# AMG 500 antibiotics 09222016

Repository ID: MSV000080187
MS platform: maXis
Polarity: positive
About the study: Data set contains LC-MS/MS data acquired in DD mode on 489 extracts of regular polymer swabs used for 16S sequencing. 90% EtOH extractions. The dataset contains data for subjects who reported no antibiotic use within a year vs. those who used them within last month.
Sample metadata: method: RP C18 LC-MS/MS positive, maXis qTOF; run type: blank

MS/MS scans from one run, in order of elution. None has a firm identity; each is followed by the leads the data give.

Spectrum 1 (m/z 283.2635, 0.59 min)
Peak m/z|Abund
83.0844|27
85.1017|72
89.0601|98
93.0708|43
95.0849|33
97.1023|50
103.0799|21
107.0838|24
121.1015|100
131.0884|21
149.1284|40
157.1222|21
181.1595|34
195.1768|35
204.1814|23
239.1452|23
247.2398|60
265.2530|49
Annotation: Ion formula C18H35O2+; adduct and structure open.

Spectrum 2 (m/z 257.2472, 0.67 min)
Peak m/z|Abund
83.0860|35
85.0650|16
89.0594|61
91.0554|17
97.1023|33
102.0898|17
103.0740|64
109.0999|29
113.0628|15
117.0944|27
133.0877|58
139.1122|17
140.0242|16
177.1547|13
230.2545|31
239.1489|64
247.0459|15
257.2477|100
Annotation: Ion formula probably C16H33O2+. A better scan would help confirm this.

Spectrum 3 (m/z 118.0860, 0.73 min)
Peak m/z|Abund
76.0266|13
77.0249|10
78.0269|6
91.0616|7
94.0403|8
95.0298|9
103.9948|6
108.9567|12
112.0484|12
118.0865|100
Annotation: Ion formula probably C5H12NO2+.

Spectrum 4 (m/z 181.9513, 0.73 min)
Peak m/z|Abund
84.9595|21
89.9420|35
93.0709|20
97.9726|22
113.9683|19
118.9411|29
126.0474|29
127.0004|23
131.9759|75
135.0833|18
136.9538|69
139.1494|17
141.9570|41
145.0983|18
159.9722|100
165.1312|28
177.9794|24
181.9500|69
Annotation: Unknown.

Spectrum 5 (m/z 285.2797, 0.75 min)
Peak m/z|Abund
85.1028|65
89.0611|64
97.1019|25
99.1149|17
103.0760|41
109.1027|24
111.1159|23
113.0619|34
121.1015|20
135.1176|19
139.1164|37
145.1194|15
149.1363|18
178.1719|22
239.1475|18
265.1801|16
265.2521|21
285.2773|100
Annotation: Ion formula C18H37O2+; adduct and structure open.

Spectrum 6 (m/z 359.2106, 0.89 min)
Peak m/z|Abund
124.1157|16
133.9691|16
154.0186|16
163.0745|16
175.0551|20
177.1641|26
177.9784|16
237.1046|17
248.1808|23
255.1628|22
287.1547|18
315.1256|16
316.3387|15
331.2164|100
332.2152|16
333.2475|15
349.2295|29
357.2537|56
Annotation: Mass differences fit CO to 331.2164.

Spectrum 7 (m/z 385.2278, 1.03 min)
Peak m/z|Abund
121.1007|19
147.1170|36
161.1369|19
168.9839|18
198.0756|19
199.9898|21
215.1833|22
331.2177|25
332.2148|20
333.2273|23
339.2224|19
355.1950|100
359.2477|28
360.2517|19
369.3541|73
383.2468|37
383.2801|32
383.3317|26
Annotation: Mass differences fit CH2O2 to 339.2224. By mass alone: 147.1170 C11H15+, 121.1007 C9H13+.

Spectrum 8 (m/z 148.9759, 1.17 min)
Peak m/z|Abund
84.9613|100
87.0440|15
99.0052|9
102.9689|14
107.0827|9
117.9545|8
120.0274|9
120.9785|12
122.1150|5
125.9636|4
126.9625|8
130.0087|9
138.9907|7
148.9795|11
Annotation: Likely inorganic or metal-containing ion. Estimated probability 0.80.

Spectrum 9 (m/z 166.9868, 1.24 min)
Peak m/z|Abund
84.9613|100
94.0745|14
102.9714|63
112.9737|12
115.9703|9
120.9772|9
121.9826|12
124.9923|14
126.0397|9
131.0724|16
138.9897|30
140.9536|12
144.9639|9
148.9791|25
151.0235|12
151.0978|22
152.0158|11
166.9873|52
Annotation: Mass differences fit CH2O2 + H2O to 102.9714.

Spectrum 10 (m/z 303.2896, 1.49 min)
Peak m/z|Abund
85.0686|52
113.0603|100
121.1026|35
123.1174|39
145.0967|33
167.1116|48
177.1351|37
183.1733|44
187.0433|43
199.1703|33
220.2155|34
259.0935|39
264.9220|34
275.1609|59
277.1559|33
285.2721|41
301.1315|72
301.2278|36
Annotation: Ion formula probably C18H39O3+. Another ion of the same compound would help confirm this. Some main peaks are unassigned, so the spectrum may be mixed.

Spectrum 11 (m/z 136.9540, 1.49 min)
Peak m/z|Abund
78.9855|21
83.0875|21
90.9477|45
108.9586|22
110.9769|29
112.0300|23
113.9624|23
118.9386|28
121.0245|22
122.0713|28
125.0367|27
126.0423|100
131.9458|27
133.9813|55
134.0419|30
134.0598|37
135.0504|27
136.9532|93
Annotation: Mass differences fit CO to 108.9586, CH2O2 to 90.9477.

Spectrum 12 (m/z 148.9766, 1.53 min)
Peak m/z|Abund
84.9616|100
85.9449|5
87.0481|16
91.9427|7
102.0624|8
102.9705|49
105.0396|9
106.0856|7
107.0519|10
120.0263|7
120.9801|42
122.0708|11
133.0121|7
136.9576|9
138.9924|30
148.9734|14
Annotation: Likely inorganic or metal-containing ion. Estimated probability 0.80.

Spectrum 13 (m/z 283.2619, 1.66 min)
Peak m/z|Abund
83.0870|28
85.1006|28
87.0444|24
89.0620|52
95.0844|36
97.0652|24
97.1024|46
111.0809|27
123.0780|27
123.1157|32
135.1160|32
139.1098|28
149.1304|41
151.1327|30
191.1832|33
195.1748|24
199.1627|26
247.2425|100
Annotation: Ion formula probably C18H35O2+. Some main peaks are unassigned, so the spectrum may be mixed.

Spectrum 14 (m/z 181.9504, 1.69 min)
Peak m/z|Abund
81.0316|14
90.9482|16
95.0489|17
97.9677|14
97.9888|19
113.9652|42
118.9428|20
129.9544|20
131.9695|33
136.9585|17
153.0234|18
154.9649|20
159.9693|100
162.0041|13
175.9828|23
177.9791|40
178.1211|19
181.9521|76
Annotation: Likely inorganic or metal-containing ion. A better scan would help confirm this. Estimated probability 0.70.

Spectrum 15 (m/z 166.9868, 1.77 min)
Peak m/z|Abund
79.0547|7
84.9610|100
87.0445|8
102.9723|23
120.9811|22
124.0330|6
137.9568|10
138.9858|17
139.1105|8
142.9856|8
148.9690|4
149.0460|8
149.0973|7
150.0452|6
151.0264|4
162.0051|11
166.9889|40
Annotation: Likely inorganic or metal-containing ion. Estimated probability 0.80.

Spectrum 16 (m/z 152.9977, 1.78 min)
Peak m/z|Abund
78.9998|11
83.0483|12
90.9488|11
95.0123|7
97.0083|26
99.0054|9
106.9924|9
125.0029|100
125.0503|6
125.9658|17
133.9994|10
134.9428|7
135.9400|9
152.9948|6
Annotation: Mass differences fit CO to 125.0029.

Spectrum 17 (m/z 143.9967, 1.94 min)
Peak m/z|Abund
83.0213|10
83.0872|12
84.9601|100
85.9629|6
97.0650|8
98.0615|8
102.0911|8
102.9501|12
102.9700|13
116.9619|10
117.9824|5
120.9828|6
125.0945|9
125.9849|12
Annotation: Reads as calcium adduct ion (CaC3H6NO3+). Estimated probability 0.81.

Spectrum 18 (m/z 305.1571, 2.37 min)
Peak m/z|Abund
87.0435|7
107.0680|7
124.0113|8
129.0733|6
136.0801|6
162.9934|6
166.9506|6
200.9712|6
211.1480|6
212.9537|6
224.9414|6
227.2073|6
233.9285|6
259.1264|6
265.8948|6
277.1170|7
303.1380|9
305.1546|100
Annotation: Ion formula C12H26NaO7+; adduct and structure open. Another ion of the same compound would help confirm this.

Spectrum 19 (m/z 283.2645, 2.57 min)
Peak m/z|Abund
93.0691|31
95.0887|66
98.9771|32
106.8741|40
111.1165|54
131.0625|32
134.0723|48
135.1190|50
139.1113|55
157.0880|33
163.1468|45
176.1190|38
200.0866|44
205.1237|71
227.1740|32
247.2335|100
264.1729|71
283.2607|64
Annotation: By mass alone: 111.1165 C8H15+.

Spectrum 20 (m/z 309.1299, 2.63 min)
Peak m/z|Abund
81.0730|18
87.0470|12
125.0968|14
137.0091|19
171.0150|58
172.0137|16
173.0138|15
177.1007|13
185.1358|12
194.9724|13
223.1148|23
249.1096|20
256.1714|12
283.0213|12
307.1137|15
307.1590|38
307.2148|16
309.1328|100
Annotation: Mass differences fit C2H4O2 to 249.1096. By mass alone: 125.0968 C8H13O+.

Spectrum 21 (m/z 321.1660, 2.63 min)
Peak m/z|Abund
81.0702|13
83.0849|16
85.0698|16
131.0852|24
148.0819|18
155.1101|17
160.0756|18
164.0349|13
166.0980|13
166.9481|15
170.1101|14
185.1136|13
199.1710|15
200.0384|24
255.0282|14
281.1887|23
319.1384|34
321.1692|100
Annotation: By mass alone: 131.0852 C10H11+, 83.0849 C6H11+, 81.0702 C6H9+.

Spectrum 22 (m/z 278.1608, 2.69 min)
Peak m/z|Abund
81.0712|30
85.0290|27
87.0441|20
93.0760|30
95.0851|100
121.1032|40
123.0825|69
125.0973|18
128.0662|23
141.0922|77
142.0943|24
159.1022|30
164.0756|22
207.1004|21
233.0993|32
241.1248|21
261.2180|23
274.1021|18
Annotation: Ion formula probably C12H24NO6+. Another ion of the same compound would help confirm this.

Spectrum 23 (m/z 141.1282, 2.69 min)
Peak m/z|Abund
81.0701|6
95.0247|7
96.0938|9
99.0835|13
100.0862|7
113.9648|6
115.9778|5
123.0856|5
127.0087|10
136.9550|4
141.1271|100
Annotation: Ion formula probably C9H17O+. A better scan would help confirm this.

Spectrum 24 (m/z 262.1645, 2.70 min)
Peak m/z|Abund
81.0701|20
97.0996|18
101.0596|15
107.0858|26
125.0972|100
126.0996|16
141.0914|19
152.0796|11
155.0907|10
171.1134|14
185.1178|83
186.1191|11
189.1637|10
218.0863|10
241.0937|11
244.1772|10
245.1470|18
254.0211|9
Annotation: Ion formula C12H24NO5+; adduct and structure open.

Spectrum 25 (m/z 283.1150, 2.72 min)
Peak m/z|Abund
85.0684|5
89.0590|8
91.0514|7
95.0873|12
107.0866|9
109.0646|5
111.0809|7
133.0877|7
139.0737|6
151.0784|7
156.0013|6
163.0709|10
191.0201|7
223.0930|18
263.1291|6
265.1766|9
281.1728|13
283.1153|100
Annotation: Ion formula probably C12H20NaO6+.
